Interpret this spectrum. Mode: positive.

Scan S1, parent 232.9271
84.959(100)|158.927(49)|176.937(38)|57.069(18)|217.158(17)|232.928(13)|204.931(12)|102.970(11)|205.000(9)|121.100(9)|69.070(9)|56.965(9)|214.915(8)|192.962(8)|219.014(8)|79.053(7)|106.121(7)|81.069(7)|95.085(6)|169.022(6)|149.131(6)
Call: Neutral losses: CO to 204.931, C2H2O3 to 158.927. Observed at 2.6 min.

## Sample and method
Mass spectrometer: Orbitrap Fusion Lumos
Method: C18 HSS T3, positive mode
Run type: blank
Study: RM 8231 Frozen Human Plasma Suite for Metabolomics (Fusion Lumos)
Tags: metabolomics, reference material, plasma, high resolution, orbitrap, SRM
